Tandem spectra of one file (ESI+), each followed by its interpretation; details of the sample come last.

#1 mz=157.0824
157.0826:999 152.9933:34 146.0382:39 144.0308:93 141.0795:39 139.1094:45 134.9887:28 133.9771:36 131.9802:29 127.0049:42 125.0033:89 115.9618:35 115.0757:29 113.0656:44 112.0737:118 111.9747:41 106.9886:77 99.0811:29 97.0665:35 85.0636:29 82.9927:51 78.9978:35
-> No formula scored well. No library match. Retention 35 s.

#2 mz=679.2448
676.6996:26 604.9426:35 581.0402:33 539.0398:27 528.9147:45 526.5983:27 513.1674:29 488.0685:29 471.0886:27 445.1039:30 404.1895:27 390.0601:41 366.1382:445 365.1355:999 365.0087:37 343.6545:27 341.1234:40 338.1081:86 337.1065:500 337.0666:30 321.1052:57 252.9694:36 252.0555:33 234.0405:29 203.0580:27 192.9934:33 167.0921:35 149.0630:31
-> Ion formula probably C35H35N8O5S+. This scan alone may not settle the call. Retention 35 s.
Ranked candidates for C35H34N8O5S [M+H]+: [C-]#[N+]C(=Cc1cc2c(s1)-c1ccc(N(C)CCOC(=O)NCc3ccc(COc4nc(N)nc5nc[nH]c45)cc3)cc1C2(C)C)C(=O)OC, p=19%; COC(=O)C(C#N)=Cc1cc2c(s1)-c1ccc(N(C)CCOC(=O)NCc3ccc(COc4nc(N)nc5nc[nH]c45)cc3)cc1C2(C)C, p=8%; not listed, p=73%

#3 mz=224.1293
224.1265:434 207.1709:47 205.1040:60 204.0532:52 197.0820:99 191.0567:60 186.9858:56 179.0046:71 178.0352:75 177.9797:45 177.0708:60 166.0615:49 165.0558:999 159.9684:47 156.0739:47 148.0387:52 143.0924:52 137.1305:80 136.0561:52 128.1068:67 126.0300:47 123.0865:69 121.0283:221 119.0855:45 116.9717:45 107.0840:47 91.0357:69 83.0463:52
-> Ion formula C12H18NO3+; adduct and structure open. This scan alone may not settle the call. Retention 39 s.

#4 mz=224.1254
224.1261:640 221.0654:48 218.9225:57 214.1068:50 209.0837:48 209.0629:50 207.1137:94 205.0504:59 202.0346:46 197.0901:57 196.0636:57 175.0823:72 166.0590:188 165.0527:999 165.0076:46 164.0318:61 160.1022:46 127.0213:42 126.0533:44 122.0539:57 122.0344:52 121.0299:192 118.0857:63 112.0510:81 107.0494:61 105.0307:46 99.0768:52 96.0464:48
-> Ion formula probably C10H19NNaO3+. Another ion of the same compound would help confirm this. Retention 40 s.
Peak assignments: 105.0307 C5H6NaO+; 107.0494 C7H7O+; 118.0857 C5H12NO2+; 126.0533 C4H9NNaO2+ (loss of C6H10O); 165.0527 C7H10NaO3+ (loss of C3H9N); 224.1261 precursor

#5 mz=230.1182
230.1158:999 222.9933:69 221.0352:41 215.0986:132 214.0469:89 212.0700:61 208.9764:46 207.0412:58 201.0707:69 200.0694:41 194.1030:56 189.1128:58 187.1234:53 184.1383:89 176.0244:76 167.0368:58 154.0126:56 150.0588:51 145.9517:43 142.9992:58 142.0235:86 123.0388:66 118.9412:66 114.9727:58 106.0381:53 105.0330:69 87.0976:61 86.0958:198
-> Ion formula probably C14H16NO2+. This scan alone may not settle the call. Retention 46 s.

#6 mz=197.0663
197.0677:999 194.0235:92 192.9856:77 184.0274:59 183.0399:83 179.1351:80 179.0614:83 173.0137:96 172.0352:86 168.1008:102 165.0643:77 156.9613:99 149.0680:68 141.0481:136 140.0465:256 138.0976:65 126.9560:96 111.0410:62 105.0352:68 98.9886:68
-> Ion formula C7H9N4O3+; adduct and structure open. This scan alone may not settle the call. Retention 49 s.

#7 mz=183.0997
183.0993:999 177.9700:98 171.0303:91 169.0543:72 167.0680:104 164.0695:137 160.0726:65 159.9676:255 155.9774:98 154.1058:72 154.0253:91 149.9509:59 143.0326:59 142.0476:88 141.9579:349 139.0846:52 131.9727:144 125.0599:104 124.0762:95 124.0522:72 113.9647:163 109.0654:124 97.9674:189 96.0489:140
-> Reads as inorganic or metal-containing ion. This scan alone may not settle the call. Retention 53 s.

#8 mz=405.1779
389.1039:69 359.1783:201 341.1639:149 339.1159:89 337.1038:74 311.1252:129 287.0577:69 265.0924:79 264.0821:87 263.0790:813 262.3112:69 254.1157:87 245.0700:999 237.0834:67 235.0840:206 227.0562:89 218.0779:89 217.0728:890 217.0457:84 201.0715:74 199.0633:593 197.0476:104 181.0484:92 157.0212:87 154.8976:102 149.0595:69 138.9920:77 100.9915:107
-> Ion formula probably C22H26N2NaO4+. This scan alone may not settle the call. Retention 58 s.
Peak assignments: 149.0595 C9H9O2+; 157.0212 C3H6N2NaO4+; 181.0484 C9H9O4+; 197.0476 C12H7NO2+•; 199.0633 C12H9NO2+•; 217.0728 C13H10N2Na+; 235.0840 C13H12N2NaO+; 237.0834 C9H14N2NaO4+; 254.1157 C14H17NNaO2+; 263.0790 C14H12N2NaO2+; 311.1252 C17H20NaO4+ (loss of C5H6N2)

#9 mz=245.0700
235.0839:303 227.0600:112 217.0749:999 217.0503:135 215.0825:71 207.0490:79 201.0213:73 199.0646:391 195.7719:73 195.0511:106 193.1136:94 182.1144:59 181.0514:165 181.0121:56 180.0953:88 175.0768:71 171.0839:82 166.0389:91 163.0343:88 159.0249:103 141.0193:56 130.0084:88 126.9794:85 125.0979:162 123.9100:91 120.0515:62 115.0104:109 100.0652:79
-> Reads as metal adduct ion. This scan alone may not settle the call. Retention 59 s.

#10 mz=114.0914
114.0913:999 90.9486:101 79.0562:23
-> Ion formula C6H12NO+; adduct and structure open. This scan alone may not settle the call. Retention 60 s.

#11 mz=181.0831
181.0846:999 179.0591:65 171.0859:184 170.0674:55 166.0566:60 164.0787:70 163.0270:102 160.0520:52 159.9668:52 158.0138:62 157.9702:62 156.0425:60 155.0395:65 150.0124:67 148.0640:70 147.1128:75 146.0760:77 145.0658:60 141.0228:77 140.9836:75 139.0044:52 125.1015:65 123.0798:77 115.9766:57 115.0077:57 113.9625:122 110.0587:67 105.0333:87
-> Ion formula C8H14NaO3+; adduct and structure open. Another ion of the same compound would help confirm this. Retention 62 s.

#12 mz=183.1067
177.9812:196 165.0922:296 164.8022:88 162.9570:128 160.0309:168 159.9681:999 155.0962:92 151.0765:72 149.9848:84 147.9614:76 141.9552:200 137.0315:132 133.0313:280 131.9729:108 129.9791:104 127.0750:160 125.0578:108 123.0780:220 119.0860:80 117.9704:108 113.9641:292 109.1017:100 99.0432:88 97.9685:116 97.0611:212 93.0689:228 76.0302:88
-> Reads as inorganic or metal-containing ion. This scan alone may not settle the call. Retention 89 s.

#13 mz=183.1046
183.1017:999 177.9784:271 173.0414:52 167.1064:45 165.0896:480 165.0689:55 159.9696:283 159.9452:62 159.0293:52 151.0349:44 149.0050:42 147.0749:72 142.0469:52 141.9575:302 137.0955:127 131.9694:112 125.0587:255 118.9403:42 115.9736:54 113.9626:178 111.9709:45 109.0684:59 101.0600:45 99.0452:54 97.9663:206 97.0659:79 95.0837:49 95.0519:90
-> No formula scored well. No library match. Retention 90 s.

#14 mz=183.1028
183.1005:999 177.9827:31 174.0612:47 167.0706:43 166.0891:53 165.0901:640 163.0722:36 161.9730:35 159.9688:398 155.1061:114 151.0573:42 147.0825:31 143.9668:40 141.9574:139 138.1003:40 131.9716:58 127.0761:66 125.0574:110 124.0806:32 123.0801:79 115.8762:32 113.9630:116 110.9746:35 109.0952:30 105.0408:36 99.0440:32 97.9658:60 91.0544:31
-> Ion formula probably C10H15O3+. Retention 91 s.
Peak assignments: 91.0544 C7H7+ (loss of C3H8O3); 99.0440 C5H7O2+ (loss of C5H8O); 123.0801 C8H11O+ (loss of C2H4O2); 127.0761 C7H11O2+ (loss of C3H4O); 155.1061 C9H15O2+ (loss of CO); 165.0901 C10H13O2+ (loss of H2O); 167.0706 C9H11O3+ (loss of CH4); 183.1005 precursor

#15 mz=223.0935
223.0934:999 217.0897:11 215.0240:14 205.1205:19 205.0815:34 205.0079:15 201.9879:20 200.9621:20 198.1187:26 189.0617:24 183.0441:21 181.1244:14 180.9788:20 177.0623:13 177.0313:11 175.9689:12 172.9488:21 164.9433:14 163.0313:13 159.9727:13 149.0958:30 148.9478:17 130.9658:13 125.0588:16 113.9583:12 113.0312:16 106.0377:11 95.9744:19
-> Ion formula probably C10H16NaO4+. This scan alone may not settle the call. Retention 92 s.

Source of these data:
Species: Homo sapiens
Acquired on: maXis
Study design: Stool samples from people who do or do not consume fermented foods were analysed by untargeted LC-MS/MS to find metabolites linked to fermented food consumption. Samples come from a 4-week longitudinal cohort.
Sample metadata: material: feces
Dataset: Danone fermentation study
Tags: fecal, fermentation, fermented foods
